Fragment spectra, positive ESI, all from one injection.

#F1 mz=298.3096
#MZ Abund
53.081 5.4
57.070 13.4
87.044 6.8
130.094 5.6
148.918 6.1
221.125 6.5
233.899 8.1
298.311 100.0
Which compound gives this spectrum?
Ion formula C19H40NO+; adduct and structure open. Elutes at 8.8 min.

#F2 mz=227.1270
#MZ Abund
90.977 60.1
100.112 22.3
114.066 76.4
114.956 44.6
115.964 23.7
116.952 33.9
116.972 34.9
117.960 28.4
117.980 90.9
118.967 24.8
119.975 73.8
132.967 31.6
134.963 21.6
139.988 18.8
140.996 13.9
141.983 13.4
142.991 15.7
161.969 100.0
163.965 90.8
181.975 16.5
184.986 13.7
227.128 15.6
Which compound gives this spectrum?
Reads as inorganic or metal-containing ion. Elutes at 9.2 min.

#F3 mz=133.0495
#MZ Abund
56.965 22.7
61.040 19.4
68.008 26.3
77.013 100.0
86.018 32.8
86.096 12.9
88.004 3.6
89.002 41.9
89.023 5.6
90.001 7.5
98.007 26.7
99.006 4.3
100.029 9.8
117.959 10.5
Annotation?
Small ions: 89.023 C3H5O3+. Elutes at 6.2 min.

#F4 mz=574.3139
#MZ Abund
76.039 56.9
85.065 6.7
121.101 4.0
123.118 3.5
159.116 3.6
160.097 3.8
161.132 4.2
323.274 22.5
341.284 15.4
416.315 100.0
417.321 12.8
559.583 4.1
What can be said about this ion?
Tentative formulas, best first: C28H49NO9P+ 0.69. The first would be C28H48NO9P as [M+H]+. If C28H49NO9P+: assigned ions: 416.315 C26H42NO3+, 341.284 C24H37O+, 323.274 C24H35+, 161.132 C12H17+, 121.101 C9H13+, 85.065 C5H9O+, 76.039 C2H6NO2+. Elutes at 5.5 min.

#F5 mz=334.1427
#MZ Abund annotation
91.054 19.8 C7H7+
169.088 4.0
260.143 18.7 C19H18N+ (C2H2O3 lost)
288.138 100.0 C20H18NO+ (CH2O2 lost)
289.141 10.8
334.143 11.5 C21H20NO3+ (precursor)
What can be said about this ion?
Tentative composition C21H20NO3+. Elutes at 5.2 min.

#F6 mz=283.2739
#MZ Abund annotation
55.055 3.9
57.070 5.7 C4H9+
61.040 4.9
69.070 7.2 C5H9+
81.070 3.1
83.086 4.1 C6H11+
89.060 12.8
97.101 5.1 C7H13+ (C10H22N2O lost)
109.101 3.4
114.065 4.8
240.268 100.0 C16H34N+ (HNCO lost)
241.272 4.3
Which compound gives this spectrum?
Likely formula C17H34N2O ([M+H]+, ion C17H35N2O+). Elutes at 6.7 min.
Chance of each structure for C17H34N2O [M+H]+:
[(Z)-hexadec-7-enyl]urea, CCCCCCCCC=CCCCCCCNC(N)=O: 44%
other: 56%

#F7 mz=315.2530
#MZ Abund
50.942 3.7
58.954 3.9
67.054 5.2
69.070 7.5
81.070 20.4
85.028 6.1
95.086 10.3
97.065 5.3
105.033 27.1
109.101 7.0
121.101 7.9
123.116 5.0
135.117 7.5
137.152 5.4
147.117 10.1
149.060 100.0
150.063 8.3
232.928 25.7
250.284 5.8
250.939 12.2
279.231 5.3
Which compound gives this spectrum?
Tentative composition C18H35O4+. Elutes at 5.6 min.

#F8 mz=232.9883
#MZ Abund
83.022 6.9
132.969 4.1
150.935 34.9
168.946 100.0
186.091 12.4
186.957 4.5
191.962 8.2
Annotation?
Reads as inorganic or metal-containing ion. Elutes at 6.0 min.

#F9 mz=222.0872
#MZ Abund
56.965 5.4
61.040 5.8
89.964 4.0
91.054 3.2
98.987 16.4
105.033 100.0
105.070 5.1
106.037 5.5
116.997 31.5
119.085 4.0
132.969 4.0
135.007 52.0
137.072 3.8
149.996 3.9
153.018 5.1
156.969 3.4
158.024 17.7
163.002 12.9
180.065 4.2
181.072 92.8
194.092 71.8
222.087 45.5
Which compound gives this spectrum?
Neutral losses: CO to 194.092. Small ions: 105.070 C8H9+. Elutes at 5.3 min.

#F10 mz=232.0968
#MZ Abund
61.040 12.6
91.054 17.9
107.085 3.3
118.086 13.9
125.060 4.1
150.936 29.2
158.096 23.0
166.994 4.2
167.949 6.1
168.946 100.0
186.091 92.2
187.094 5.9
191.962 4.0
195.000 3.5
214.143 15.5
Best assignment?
Tentative composition C13H14NO3+. The call may need more than this one scan. Some main peaks are unassigned, so the spectrum may be mixed. Elutes at 5.2 min.

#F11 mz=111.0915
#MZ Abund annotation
69.045 1.6 C3H5N2+ (C3H6 lost)
70.065 15.6 C4H8N+ (C2H3N lost)
83.049 1.2
83.060 0.9 C4H7N2+ (C2H4 lost)
88.004 1.4
89.002 0.9
97.010 1.6
98.007 0.9
103.021 0.7
111.092 100.0 C6H11N2+ (precursor)
Identity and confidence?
Ion formula C6H11N2+; adduct and structure open. This scan alone may not settle the call. Elutes at 11.3 min.

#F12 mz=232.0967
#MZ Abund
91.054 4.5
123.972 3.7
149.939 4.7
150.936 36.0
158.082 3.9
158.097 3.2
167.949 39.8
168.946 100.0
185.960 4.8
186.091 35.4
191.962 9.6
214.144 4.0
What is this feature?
Tentative composition C13H14NO3+. The call may need more than this one scan. Some main peaks are unassigned, so the spectrum may be mixed. Elutes at 7.8 min.

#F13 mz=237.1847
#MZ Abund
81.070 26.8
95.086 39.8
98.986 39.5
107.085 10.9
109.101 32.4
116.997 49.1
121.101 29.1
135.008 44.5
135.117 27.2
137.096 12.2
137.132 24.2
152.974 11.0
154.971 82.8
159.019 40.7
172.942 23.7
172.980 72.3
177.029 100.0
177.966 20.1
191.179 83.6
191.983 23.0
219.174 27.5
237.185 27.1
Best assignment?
Likely formula C15H24O2 ([M+H]+, ion C15H25O2+). Some main peaks are unassigned, so the spectrum may be mixed. Elutes at 5.4 min.

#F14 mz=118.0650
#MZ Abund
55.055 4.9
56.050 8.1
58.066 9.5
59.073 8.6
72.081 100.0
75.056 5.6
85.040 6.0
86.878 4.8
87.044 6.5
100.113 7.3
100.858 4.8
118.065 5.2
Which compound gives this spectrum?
Ion formula C8H8N+; adduct and structure open. This scan alone may not settle the call. Elutes at 9.7 min.

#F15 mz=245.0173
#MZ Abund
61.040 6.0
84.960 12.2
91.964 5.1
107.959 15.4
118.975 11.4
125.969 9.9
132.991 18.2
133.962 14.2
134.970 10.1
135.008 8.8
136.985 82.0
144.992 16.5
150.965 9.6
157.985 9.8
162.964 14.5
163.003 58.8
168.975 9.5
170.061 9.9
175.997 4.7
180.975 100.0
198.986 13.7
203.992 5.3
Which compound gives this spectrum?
Reads as inorganic or metal-containing ion. Elutes at 7.5 min.

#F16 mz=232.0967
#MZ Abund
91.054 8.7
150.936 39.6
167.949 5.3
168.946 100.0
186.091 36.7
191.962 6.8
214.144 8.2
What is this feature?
Tentative composition C13H14NO3+. The call may need more than this one scan. Some main peaks are unassigned, so the spectrum may be mixed. Elutes at 5.8 min.

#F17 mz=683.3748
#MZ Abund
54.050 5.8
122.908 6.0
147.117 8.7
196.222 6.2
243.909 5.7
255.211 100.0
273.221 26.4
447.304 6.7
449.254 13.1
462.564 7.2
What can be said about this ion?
Small ions: 147.117 C11H15+. Tentative formulas, best first: C37H56NaO10+ 0.22. Elutes at 5.4 min.

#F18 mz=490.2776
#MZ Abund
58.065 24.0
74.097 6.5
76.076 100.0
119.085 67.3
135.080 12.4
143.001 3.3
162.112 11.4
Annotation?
Small ions: 162.112 C7H16NO3+, 119.085 C9H11+, 76.076 C3H10NO+, 74.097 C4H12N+, 58.065 C3H8N+. Elutes at 5.5 min.

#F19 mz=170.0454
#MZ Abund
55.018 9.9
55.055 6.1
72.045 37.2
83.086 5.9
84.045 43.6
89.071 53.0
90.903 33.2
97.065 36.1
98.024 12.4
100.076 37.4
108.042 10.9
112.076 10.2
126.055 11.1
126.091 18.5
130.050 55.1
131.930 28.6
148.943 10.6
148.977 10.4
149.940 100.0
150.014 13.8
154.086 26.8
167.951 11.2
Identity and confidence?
Ion formula C7H8NO4+; adduct and structure open. This scan alone may not settle the call. Some main peaks are unassigned, so the spectrum may be mixed. Elutes at 7.2 min.

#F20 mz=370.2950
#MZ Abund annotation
60.081 12.3 C3H10N+
85.028 100.0 C4H5O2+
311.221 5.6 C18H31O4+ (C3H9N lost)
370.295 46.6 C21H40NO4+ (precursor)
What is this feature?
Likely formula C21H40NO4 ([M]+, ion C21H40NO4+). Likely class: Fatty Acyls. Elutes at 5.5 min.

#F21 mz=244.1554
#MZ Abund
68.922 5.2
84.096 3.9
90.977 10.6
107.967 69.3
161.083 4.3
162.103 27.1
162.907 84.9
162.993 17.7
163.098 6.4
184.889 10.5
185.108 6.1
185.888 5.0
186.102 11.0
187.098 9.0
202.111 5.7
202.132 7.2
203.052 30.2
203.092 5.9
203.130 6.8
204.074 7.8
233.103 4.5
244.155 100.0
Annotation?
Ion formula C13H18N5+; adduct and structure open. Another ion of the same compound would help confirm this. Elutes at 11.8 min.

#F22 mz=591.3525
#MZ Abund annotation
69.070 3.8
81.070 10.0 C6H9+
85.028 12.9 C4H5O2+
95.086 9.9 C7H11+
97.065 3.4
107.085 3.7
109.101 3.6
113.023 3.6
127.111 5.0 C8H15O+
133.101 14.2 C10H13+
141.018 41.2 C6H5O4+
145.102 4.9 C11H13+
147.117 9.7 C11H15+
159.029 3.9
161.096 4.6 C11H13O+
161.133 3.9
173.096 4.4 C12H13O+
175.111 5.2 C12H15O+
379.299 18.7 C27H39O+
397.310 100.0 C27H41O2+ (C6H10O7 lost)
398.312 9.4
415.321 22.8 C27H43O3+ (C6H8O6 lost)
Identity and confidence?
Likely formula C33H50O9 ([M+H]+, ion C33H51O9+). Likely class: Steroids and steroid derivatives. Elutes at 5.4 min.

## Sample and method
Species: Homo sapiens
Mass spectrometer: Q Exactive
Material: urine
Method: C18 RP-UHPLC, positive mode, Q Exactive
Study: IIN - Seed Urine Data
Keywords: Urine, Diabetes, Human
Repository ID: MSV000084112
